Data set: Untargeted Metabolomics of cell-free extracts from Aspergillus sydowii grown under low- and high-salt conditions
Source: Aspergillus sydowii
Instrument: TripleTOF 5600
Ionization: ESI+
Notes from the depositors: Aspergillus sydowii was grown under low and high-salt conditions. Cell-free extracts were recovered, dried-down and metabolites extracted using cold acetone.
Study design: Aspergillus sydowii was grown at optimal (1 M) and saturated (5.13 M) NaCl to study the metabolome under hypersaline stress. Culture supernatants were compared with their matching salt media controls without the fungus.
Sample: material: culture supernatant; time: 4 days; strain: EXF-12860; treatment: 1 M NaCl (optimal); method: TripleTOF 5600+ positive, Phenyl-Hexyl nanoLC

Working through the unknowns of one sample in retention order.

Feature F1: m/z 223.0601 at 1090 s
+++ [over 33%] at m/z 207.030 [C10H7O5+], 223.063 [C11H11O5+ (precursor)].
++ [8 to 33%] at m/z 139.038 [C7H7O3+], 149.022 [C8H5O3+], 149.133, 177.054 [C10H9O3+], 205.196.
+ [up to 8%] at m/z 121.027, 135.120, 187.152, 191.002, 205.104, 205.153, 209.006.
-> Ion formula probably C11H11O5+. (p = 0.82)

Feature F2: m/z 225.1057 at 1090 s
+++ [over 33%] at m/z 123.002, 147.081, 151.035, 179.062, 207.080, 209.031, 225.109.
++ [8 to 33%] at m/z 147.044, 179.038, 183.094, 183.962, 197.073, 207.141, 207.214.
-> Precursor loses C2H4 to 197.073, C2H2O to 183.094. No formula scored well. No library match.

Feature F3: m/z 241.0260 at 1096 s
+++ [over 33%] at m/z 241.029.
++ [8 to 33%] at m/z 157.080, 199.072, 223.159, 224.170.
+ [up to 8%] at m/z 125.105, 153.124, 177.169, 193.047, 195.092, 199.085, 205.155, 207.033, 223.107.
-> Ion formula probably C12H10NaO2S+. This ion alone may not settle the call.

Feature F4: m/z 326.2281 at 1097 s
+++ [over 33%] at m/z 273.184 [C18H25O2+], 291.195 [C18H27O3+].
++ [8 to 33%] at m/z 131.087 [C10H11+], 177.094, 231.178, 233.153 [C15H21O2+], 285.097, 309.205 [C18H29O4+], 309.218.
+ [up to 8%] at m/z 133.098, 145.111, 193.124 [C12H17O2+], 195.118 [C15H15+], 215.150.
-> Ion formula probably C18H32NO4+. This ion alone may not settle the call. (p = 0.77)

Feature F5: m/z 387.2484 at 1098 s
+++ [over 33%] at m/z 105.070 [C8H9+], 369.243 [C24H33O3+].
++ [8 to 33%] at m/z 121.065 [C8H9O+], 311.199 [C21H27O2+], 333.221 [C24H29O+], 387.251 [C24H35O4+ (precursor)].
+ [up to 8%] at m/z 69.034, 119.054, 147.074, 173.094 [C12H13O+], 209.131, 235.168, 299.209, 351.227.
-> Ion C24H35O4+, likely [M+H]+ of C24H34O4; structure open. This scan alone may not settle the call. (p = 0.74)

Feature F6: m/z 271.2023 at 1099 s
+++ [over 33%] at m/z 253.194 [C19H25+], 271.203 [C19H27O+ (precursor)].
++ [8 to 33%] at m/z 165.054, 225.161 [C17H21+].
+ [up to 8%] at m/z 173.141, 179.106, 183.094, 211.143, 225.185, 229.089, 229.215, 241.204, 243.179, 253.140.
-> Ion formula probably C19H27O+. Possibly formed in the source. (p = 0.82)

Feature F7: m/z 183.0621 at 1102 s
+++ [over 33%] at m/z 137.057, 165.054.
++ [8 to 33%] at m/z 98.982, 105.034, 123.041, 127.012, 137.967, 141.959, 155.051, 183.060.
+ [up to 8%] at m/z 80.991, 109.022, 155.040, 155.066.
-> Precursor loses CH2O2 to 137.057, C2H4O2 to 123.041. No formula scored well. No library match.

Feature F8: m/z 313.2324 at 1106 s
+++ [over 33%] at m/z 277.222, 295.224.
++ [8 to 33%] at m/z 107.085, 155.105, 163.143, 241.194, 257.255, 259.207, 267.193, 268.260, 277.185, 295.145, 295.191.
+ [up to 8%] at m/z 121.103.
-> Precursor loses H2O to 295.224, C2H6O to 267.193. By mass alone: 163.143 C7H19N2O2+, 121.103 C9H13+. No formula scored well. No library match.

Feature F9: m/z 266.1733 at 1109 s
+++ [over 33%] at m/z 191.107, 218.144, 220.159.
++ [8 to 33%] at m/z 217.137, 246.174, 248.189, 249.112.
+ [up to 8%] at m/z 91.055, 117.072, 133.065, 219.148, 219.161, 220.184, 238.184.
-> Ion formula probably C15H24NO3+. Some main peaks are unassigned, so the spectrum may be mixed.

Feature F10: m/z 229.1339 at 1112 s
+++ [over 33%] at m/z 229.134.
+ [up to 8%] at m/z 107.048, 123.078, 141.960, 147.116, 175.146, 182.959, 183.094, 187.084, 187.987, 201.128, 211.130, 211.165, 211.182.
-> Precursor loses C2H6O to 183.094. No formula scored well. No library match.

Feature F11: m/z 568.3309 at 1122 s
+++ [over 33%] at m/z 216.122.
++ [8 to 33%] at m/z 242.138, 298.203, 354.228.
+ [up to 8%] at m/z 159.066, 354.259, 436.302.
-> Tentative formulas, best first: C26H50NO12+, score 0.20. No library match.

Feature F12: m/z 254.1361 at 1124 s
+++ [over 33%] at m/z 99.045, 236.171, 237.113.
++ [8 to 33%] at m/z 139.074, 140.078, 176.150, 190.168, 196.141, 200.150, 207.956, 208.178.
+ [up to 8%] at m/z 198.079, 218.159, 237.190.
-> Ion formula probably C13H20NO4+. This scan alone may not settle the call. Some main peaks are unassigned, so the spectrum may be mixed.

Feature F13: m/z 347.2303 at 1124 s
+++ [over 33%] at m/z 234.147 [C14H20NO2+].
++ [8 to 33%] at m/z 347.232 [C20H31N2O3+ (precursor)].
+ [up to 8%] at m/z 178.086, 188.142 [C13H18N+], 188.150, 189.124, 233.153, 263.113, 301.142, 329.150, 329.283, 330.304.
-> Ion formula probably C20H31N2O3+. (p = 0.54)

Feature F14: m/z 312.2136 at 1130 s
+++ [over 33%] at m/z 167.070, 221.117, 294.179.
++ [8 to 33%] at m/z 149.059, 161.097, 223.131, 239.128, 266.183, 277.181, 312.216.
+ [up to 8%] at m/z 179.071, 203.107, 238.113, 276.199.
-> Ion formula probably C17H30NO4+. This scan alone may not settle the call.

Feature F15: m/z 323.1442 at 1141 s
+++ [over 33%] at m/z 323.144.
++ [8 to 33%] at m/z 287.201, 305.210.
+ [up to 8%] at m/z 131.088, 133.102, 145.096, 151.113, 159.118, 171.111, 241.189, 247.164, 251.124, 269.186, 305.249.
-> Ion formula probably C15H24NaO6+. This ion alone may not settle the call.

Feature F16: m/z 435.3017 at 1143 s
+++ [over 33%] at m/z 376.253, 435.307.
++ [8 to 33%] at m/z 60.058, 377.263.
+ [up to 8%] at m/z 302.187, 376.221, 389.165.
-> Tentative formulas, best first: C28H39N2O2+, score 0.20. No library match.

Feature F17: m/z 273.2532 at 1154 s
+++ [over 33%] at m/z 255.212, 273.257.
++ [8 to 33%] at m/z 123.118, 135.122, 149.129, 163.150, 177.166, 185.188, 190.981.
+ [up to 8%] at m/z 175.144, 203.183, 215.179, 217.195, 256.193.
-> Ion formula probably C15H33N2O2+. This ion alone may not settle the call.

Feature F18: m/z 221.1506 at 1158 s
+++ [over 33%] at m/z 165.091 [C10H13O2+], 193.157 [C13H21O+], 221.154 [C14H21O2+ (precursor)].
++ [8 to 33%] at m/z 137.097 [C9H13O+], 153.087, 175.145, 203.150, 203.178, 206.160.
+ [up to 8%] at m/z 57.070 [C4H9+], 119.097, 121.067, 161.098, 219.136.
-> Ion C14H21O2+, likely [M+H]+ of C14H20O2; structure open. This scan alone may not settle the call. (p = 0.88)

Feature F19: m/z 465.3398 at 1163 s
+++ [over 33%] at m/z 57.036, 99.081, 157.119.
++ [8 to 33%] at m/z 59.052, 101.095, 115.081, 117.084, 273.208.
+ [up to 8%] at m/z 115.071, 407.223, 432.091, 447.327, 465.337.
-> Ion formula probably C24H49O8+. This ion alone may not settle the call. Some main peaks are unassigned, so the spectrum may be mixed.

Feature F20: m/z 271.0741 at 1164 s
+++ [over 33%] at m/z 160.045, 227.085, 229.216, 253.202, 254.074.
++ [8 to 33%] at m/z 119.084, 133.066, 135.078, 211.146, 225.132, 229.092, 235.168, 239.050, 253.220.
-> Precursor loses CH4O to 239.050, CO2 to 227.085. No formula scored well. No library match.

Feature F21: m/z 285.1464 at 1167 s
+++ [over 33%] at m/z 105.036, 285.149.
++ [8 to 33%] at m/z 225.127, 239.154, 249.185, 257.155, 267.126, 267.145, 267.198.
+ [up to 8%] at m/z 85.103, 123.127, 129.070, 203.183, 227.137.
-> Ion formula probably C16H22NaO3+. This ion alone may not settle the call.

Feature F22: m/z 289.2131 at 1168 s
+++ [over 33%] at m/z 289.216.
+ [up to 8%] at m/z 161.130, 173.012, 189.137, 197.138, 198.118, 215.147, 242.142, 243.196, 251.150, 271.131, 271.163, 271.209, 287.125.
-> No formula scored well. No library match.

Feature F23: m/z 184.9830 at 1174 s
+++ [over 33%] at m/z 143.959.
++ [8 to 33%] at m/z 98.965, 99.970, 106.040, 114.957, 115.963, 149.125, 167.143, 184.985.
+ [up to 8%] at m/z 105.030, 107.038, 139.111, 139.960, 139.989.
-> Likely inorganic or metal-containing ion. (p = 0.80)

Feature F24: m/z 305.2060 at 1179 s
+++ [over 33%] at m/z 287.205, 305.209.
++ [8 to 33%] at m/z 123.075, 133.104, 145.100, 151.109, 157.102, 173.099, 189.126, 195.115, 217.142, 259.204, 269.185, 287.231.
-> Precursor loses 2 H2O to 269.185. No formula scored well. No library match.

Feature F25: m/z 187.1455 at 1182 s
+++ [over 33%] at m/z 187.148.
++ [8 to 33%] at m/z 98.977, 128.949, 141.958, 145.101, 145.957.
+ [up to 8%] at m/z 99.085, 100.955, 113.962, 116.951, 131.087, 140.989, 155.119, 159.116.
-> Ion formula probably C14H19+. This ion alone may not settle the call.

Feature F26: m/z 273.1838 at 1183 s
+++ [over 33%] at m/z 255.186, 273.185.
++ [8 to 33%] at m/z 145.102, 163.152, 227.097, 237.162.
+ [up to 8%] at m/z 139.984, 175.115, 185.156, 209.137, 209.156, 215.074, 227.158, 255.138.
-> Ion formula probably C18H25O2+. This ion alone may not settle the call.

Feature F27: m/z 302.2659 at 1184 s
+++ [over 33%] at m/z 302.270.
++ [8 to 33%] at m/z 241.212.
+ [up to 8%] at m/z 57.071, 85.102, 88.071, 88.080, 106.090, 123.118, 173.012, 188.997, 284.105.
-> Ion formula probably C17H36NO3+. This scan alone may not settle the call.

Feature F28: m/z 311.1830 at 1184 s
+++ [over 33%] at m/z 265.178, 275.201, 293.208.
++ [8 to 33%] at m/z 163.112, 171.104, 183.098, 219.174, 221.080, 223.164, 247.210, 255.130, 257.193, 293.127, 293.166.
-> Ion formula probably C17H27O5+. This spectrum alone may not be enough to confirm it.

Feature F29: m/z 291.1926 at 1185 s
+++ [over 33%] at m/z 263.198 [C17H27O2+], 273.185 [C18H25O2+], 291.194 [C18H27O3+ (precursor)].
++ [8 to 33%] at m/z 135.121, 157.099, 227.181 [C17H23+], 233.198, 245.092, 255.174 [C18H23O+].
+ [up to 8%] at m/z 145.101 [C11H13+], 201.122, 237.163 [C18H21+], 245.189 [C17H25O+], 273.211.
-> Ion formula probably C18H27O3+. (p = 0.86)
